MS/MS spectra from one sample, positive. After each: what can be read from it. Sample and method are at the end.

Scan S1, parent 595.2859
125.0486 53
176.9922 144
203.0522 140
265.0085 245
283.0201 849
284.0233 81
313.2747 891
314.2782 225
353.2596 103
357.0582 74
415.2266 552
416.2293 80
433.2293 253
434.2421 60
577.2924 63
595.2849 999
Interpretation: Likely the lipid LPI 16:0 (C25H49O12P, [M+Na]+). Elutes at 6.8 min.
Peak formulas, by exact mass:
- 176.9922 C3H7NaO5P+
- 203.0522 C6H12NaO6+
- 265.0085 C6H11NaO8P+
- 313.2747 C19H37O3+
- 357.0582 C11H18O11P+
- 595.2849 C25H49NaO12P+ precursor

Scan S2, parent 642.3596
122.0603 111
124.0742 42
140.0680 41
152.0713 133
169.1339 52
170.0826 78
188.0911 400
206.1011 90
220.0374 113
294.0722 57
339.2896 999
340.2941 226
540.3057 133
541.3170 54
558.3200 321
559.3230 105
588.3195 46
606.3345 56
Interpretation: Small ions: 169.1339 C9H17N2O+, 152.0713 C8H10NO2+, 122.0603 C7H8NO+. Elutes at 6.9 min.

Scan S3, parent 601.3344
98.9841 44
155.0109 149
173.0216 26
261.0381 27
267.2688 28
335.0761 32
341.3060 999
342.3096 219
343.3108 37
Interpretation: Likely the lipid LPI 18:0 (C27H53O12P, [M+H]+). Elutes at 7.5 min.
Peak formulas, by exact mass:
- 98.9841 H4O4P+
- 155.0109 C3H8O5P+
- 341.3060 C21H41O3+

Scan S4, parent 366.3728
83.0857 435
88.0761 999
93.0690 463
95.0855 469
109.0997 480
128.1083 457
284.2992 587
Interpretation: Ion formula probably C24H48NO+. Elutes at 10.8 min.
Peak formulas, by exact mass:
- 83.0857 C6H11+
- 88.0761 C4H10NO+
- 93.0690 C7H9+
- 95.0855 C7H11+

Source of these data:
Organism or sample type: Homo sapiens
MS platform: maXis
Study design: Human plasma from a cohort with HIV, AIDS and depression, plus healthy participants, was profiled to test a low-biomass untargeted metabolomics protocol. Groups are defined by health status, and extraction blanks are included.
Extract: ethanol-water (9:1)
Method: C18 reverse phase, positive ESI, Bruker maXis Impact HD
Material: blood plasma
Clinical group: HIV infection
Project: U19 - HNRC Plasma HIV and Depression - Updated Project - ReDU
